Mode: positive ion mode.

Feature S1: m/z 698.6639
80.0551 / 108
81.0706 / 66 C6H9+
87.0446 / 70 C4H7O2+
89.0601 / 101
90.9776 / 123
95.0858 / 78 C7H11+
97.1019 / 47 C7H13+
102.0685 / 141
109.1023 / 70
115.0762 / 55 C6H11O2+
117.0922 / 161
119.0869 / 184
121.1023 / 71
124.0820 / 192
133.0871 / 67
135.1177 / 62 C10H15+
146.0949 / 98
158.9653 / 116
168.1086 / 126
175.1350 / 51
190.1221 / 73 C12H16NO+
226.9552 / 174
252.2714 / 125
264.2687 / 583 C18H34N+
265.2537 / 90 C18H33O+
265.2783 / 64
282.2789 / 999 C18H36NO+
283.2815 / 215
300.2894 / 380 C18H38NO2+
301.2968 / 52
400.4884 / 47
447.3548 / 50
525.3579 / 58
662.6575 / 149
680.6553 / 649 C43H86NO4+ loss of H2O
681.6561 / 326
Annotation: Likely the lipid Cer 43:0;O4 (C43H87NO5, [M+H]+). Estimated probability 0.75. Eluted at 416 s.

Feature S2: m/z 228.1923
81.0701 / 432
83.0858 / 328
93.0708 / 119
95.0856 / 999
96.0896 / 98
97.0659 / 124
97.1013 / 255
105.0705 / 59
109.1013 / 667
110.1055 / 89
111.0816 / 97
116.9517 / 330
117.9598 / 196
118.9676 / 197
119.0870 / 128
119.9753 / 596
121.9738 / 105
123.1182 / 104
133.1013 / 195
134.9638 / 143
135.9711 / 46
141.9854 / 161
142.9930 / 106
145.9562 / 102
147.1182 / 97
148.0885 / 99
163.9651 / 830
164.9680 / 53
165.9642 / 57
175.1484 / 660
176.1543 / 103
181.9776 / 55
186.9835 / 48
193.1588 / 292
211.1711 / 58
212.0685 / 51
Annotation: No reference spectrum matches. No formula scored well. Eluted at 347 s.

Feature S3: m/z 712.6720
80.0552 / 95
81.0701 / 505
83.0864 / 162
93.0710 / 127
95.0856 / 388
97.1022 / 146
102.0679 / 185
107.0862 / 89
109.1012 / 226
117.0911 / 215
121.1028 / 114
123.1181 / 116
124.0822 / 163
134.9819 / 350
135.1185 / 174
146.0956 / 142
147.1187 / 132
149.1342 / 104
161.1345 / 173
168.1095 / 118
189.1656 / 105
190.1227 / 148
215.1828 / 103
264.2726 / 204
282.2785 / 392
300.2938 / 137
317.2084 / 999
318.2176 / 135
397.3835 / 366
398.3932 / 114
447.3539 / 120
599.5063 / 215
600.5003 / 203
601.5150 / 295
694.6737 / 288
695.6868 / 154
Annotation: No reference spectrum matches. Formula candidates: C46H86N3O2+ 0.33. Small ions: 109.1012 C8H13+, 107.0862 C8H11+, 97.1022 C7H13+, 95.0856 C7H11+, 83.0864 C6H11+, 81.0701 C6H9+. Eluted at 382 s.

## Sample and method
Source: Zea mays with Bacillus subtilis
Instrument: Q-Exactive
Preparation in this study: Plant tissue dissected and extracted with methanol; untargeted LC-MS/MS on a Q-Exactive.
Treatment: Bacillus subtilis inoculation
Extract: methanol
Material: corn plant tissue
Study: Corn-Bacillus Interaction V
Repository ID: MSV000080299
